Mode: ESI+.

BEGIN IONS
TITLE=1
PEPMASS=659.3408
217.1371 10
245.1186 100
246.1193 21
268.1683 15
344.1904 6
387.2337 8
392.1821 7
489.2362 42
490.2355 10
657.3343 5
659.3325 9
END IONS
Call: Composition C32H47N6O9+; not identified further. RT = 72 s

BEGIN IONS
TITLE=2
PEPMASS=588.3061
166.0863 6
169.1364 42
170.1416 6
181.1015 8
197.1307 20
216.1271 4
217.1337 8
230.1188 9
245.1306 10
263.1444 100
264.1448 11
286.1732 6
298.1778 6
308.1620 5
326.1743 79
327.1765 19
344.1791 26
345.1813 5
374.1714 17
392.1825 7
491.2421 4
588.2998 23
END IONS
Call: Composition C29H42N5O8+; not identified further. RT = 75 s

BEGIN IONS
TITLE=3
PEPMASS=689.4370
183.1528 11
211.1443 9 C11H19N2O2+
212.1044 4
217.0892 4
223.1597 32
224.1621 4
229.1573 100 C14H19N3+•
230.1615 13
235.1144 5 C6H15N6O4+
244.1312 5 C11H14N7+
251.1549 46 C17H19N2+
252.1494 7 C16H18N3+
309.1530 4
324.2307 5
331.1797 3
410.1784 3
412.2870 4
433.2940 5
439.2921 51
440.2874 14 C21H38N5O5+
461.2873 40 C23H37N6O4+
462.2890 6
488.3065 4
527.2760 3
534.2152 7
552.3735 8
638.3182 3
689.4323 57 C34H57N8O7+ precursor
END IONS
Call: C34H57N8O7+; most likely C34H56N8O7 as [M+H]+. No structure assigned. RT = 79 s.
Possible structures for C34H56N8O7 [M+H]+ (probability): 28% CC(C)CC(NC(=O)C1CCCN1C(=O)C(CC(C)C)NC(=O)C1CCCN1C(=O)C(CC(C)C)NC(=O)C(N)Cc1cnc[nH]1)C(=O)O | 72% something else

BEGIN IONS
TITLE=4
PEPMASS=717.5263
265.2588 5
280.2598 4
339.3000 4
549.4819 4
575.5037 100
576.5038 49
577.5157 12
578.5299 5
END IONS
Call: Ion formula probably C39H75NO8P+. Class: Glycerophospholipids. The selected precursor is its M+1 isotope peak. RT = 209 s

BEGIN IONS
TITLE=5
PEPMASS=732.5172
265.2542 4
291.2341 5
549.4755 5
550.4922 4
561.4854 5 C36H65O4+
563.4935 5
573.4866 100 C37H65O4+
574.4915 53
575.4919 10
589.4986 9
590.4915 5 C33H69NO5P+
728.9988 9
729.4597 5
729.9697 5
730.4686 16
END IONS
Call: Ion formula probably C39H75NO9P+. This scan alone may not settle the call. RT = 321 s

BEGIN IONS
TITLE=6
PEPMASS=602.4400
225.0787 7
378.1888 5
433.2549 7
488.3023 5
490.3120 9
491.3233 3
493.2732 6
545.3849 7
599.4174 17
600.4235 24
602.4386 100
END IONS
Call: Ion formula probably C34H61NNaO6+. RT = 383 s

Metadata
Organism or sample type: Pseudomonas fluorescens
MS platform: Bruker micrOTOF II
Method: Bruker micrOTOF II LC-MS/MS
Setting: wheat rhizosphere
Study: Large Pseudomonas UK Collection
Keywords: proteomics
